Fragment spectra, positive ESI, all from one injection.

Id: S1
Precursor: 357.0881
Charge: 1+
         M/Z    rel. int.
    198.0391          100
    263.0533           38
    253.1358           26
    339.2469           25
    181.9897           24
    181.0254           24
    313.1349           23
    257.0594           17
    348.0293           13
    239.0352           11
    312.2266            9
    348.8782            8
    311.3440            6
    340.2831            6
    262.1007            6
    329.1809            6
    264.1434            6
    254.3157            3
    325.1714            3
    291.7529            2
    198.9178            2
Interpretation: [M+Na]+ of C16H18N2O4S; probably Penicillin G, CC1(C)SC2C(NC(=O)Cc3ccccc3)C(=O)N2C1C(=O)O or a near isomer. Class: Peptidomimetics. A better scan would help confirm this. tR 2.8 min.
Candidates for C16H18N2O4S [M+Na]+, with the chance of each: Penicillin G, CC1(C)SC2C(NC(=O)Cc3ccccc3)C(=O)N2C1C(=O)O 71%; benzylpenillic acid, CC1(C)SC2C(C(=O)O)N=C(Cc3ccccc3)N2C1C(=O)O 4%; COC1(N=Cc2ccccc2)C(=O)N2C(C(=O)O)C(C)(C)SC21 4%; CC1(C)SC(C2N=C(Cc3ccccc3)OC2=O)NC1C(=O)O 3%; none of these 18%
Peaks: m/z 181.0254 C10H6NaO2+; m/z 181.9897 C7H4NO3S+; m/z 198.0391 C9H7N2NaO2+•; m/z 239.0352 C9H12NaO4S+; m/z 257.0594 C10H13N2O4S+

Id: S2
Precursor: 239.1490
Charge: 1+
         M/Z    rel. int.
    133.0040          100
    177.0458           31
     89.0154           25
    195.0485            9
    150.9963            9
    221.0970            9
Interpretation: Ion formula C10H23O6+; adduct and structure open. A better scan would help confirm this. Much of the strong signal is not assigned to this ion. tR 2.9 min.

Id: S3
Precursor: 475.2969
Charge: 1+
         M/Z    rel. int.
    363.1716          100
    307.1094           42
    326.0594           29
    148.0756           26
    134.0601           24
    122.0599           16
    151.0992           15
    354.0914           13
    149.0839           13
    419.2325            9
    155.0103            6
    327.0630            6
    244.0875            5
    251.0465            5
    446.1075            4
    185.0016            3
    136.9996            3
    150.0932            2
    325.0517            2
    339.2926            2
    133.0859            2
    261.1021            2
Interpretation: Likely formula C28H43O4P ([M+H]+, ion C28H44O4P+). Class: Organic phosphoric acids and derivatives. A better scan would help confirm this. tR 2.9 min.
Candidates for C28H43O4P [M+H]+, with the chance of each: bis(2,4-ditert-butylphenyl) hydrogen phosphate, CC(C)(C)c1ccc(OP(=O)(O)Oc2ccc(C(C)(C)C)cc2C(C)(C)C)c(C(C)(C)C)c1 34%; bis(4-tert-butylphenyl) 2-ethylhexyl phosphate, CCCCC(CC)COP(=O)(Oc1ccc(C(C)(C)C)cc1)Oc1ccc(C(C)(C)C)cc1 9%; CC(C)(C)CC(C)(C)c1ccc(OP(=O)(O)Oc2ccc(C(C)(C)CC(C)(C)C)cc2)cc1 5%; none of these 52%
Peaks: m/z 251.0465 C12H12O4P+; m/z 307.1094 C16H20O4P+; m/z 363.1716 C20H28O4P+

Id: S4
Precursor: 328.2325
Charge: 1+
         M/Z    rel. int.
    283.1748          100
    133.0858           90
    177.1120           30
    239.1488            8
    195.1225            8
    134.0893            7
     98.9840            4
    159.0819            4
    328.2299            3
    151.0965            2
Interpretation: Likely formula C14H30O7 ([M+NH4]+, ion C14H34NO7+). tR 3.0 min.
Candidates for C14H30O7 [M+NH4]+, with the chance of each: CCOCCOCCOCCOCCOCCOCCO 47%; none of these 53%
Peaks: m/z 133.0858 C6H13O3+; m/z 177.1120 C8H17O4+; m/z 195.1225 C8H19O5+; m/z 239.1488 C10H23O6+ (C4H11NO lost); m/z 283.1748 C12H27O7+ (C2H7N lost); m/z 328.2299 precursor

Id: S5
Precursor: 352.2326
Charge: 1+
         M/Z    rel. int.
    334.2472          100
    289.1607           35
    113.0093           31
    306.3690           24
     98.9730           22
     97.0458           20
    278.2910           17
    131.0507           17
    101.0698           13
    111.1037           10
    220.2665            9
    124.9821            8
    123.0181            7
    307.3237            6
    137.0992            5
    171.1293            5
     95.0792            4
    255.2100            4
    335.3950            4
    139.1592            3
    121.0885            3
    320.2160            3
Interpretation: Ion formula C16H34NO7+; adduct and structure open. A better scan would help confirm this. Much of the strong signal is not assigned to this ion. tR 3.0 min.

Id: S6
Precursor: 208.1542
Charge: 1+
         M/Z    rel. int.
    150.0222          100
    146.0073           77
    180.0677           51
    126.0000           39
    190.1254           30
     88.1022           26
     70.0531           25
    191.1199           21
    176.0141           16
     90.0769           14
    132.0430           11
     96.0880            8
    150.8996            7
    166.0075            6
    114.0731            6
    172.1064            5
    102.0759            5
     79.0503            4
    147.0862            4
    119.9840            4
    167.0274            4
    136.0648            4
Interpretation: Ion formula probably C9H22NO4+. A better scan would help confirm this. Much of the strong signal is not assigned to this ion. tR 3.1 min.

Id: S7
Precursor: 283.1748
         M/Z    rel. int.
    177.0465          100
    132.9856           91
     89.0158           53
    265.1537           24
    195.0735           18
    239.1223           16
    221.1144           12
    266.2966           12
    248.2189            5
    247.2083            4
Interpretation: Ion formula C12H27O7+; adduct and structure open. A better scan would help confirm this. Much of the strong signal is not assigned to this ion. tR 3.1 min.

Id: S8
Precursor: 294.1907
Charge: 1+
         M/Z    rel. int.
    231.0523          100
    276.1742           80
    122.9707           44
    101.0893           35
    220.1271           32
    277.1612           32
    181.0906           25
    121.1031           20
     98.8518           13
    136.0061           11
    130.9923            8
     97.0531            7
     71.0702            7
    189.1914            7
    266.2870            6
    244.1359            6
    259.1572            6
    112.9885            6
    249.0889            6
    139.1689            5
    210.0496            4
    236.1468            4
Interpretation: Ion formula probably C13H28NO6+. A better scan would help confirm this. Much of the strong signal is not assigned to this ion. tR 3.1 min.

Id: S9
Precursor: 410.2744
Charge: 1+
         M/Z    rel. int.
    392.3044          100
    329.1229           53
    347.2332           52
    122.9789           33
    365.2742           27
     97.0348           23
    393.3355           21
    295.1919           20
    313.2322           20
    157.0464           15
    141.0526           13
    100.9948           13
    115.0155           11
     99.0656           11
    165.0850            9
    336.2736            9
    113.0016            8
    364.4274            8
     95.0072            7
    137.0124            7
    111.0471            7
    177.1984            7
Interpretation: Ion formula probably C19H40NO8+. A better scan would help confirm this. Much of the strong signal is not assigned to this ion. tR 3.2 min.

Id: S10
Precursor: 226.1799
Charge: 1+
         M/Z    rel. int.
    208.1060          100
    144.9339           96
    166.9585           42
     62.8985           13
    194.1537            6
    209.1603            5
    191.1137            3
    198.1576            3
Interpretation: Ion formula probably C13H24NO2+. A better scan would help confirm this. Much of the strong signal is not assigned to this ion. tR 3.3 min.

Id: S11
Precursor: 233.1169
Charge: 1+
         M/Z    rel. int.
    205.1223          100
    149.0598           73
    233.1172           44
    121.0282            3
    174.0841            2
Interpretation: [M+H-H2O]+ of C14H18O4; a weak lead is 5-(4-ethoxyphenyl)-3-methyl-5-oxopentanoic acid, CCOc1ccc(C(=O)CC(C)CC(=O)O)cc1 or something close to it. tR 3.3 min.
Candidates for C14H18O4 [M+H-H2O]+, with the chance of each: 5-(4-ethoxyphenyl)-3-methyl-5-oxopentanoic acid, CCOc1ccc(C(=O)CC(C)CC(=O)O)cc1 29%; none of these 71%
Peaks: m/z 149.0598 C9H9O2+ (C5H8O lost); m/z 205.1223 C13H17O2+ (CO lost); m/z 233.1172 precursor

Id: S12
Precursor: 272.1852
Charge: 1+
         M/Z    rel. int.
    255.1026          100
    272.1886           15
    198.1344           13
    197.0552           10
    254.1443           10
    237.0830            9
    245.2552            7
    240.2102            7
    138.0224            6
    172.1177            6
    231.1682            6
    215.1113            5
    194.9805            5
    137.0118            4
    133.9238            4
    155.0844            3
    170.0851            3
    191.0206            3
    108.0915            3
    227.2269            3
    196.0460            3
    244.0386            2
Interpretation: Ion formula probably C14H26NO4+. A better scan would help confirm this. Much of the strong signal is not assigned to this ion. tR 3.3 min.

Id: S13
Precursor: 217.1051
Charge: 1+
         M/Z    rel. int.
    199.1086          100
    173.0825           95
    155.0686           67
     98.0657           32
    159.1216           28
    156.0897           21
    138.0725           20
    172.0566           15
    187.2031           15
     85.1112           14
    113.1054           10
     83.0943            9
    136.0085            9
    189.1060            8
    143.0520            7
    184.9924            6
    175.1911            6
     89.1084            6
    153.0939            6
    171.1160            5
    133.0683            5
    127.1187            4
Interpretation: Ion formula probably C9H14N4NaO+. A better scan would help confirm this. Much of the strong signal is not assigned to this ion. tR 3.4 min.

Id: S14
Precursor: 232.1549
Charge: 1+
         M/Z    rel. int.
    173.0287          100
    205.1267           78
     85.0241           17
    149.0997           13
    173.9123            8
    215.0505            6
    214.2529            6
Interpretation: Ion formula probably C11H22NO4+. A better scan would help confirm this. Much of the strong signal is not assigned to this ion. tR 3.4 min.

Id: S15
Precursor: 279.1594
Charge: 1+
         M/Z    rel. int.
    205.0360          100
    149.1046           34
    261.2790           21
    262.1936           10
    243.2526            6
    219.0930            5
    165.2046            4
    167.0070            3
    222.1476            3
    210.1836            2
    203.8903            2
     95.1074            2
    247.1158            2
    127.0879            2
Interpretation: Ion formula probably C16H23O4+. A better scan would help confirm this. Much of the strong signal is not assigned to this ion. tR 3.6 min.

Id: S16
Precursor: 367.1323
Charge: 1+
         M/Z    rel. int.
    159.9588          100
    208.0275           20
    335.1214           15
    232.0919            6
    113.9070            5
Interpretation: Ion formula C17H23N2O5S+; adduct and structure open. A better scan would help confirm this. tR 3.7 min.

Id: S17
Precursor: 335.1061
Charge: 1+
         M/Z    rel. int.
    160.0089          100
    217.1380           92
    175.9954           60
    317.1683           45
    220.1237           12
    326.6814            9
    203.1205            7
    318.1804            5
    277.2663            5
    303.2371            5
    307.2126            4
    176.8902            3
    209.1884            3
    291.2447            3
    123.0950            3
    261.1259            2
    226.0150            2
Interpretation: Ion formula C16H19N2O4S+; adduct and structure open. A better scan would help confirm this. Much of the strong signal is not assigned to this ion. tR 3.7 min.

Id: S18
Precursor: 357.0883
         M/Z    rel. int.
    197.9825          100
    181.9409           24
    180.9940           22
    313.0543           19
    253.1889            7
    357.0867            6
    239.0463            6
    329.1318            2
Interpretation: [M+Na]+ of C16H18N2O4S; probably Penicillin G, CC1(C)SC2C(NC(=O)Cc3ccccc3)C(=O)N2C1C(=O)O or a near isomer. Class: Peptidomimetics. A better scan would help confirm this. tR 3.8 min.
Candidates for C16H18N2O4S [M+Na]+, with the chance of each: Penicillin G, CC1(C)SC2C(NC(=O)Cc3ccccc3)C(=O)N2C1C(=O)O 83%; none of these 17%
Peaks: m/z 180.9940 C6H6NaO3S+; m/z 197.9825 C5H5NNaO4S+; m/z 239.0463 C8H12N2NaO3S+; m/z 357.0867 precursor

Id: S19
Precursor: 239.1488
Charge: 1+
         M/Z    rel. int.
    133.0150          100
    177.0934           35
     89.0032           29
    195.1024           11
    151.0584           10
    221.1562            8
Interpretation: Ion formula C10H23O6+; adduct and structure open. A better scan would help confirm this. Much of the strong signal is not assigned to this ion. tR 3.8 min.

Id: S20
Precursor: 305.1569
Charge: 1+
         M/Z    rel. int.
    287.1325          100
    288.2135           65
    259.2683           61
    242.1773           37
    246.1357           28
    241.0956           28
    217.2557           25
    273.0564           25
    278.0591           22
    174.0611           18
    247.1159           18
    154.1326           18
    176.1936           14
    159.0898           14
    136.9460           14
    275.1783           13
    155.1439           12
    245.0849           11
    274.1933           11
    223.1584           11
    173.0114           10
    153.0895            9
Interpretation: Ion formula C12H26NaO7+; adduct and structure open. Another ion of the same compound would help confirm this. tR 3.9 min.

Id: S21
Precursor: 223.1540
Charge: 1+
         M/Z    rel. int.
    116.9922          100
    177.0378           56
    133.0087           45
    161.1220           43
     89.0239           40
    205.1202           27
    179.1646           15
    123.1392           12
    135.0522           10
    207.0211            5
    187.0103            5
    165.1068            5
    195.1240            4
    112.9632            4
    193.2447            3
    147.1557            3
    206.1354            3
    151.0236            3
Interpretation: Ion formula C10H23O5+; adduct and structure open. A better scan would help confirm this. Much of the strong signal is not assigned to this ion. tR 3.9 min.

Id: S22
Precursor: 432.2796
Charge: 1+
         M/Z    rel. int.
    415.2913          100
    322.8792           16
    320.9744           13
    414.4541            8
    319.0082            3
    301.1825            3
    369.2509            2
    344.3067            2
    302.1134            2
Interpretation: Ion formula probably C18H42NO10+. A better scan would help confirm this. Much of the strong signal is not assigned to this ion. tR 3.9 min.

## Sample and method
Species: Homo sapiens
Instrument: LTQ Orbitrap Velos
Treatment: MERS-CoV expressing RFP infection
Method: lipidomics, positive mode
Material: Calu-3 2B4 cells
Time: 0 hours
Title: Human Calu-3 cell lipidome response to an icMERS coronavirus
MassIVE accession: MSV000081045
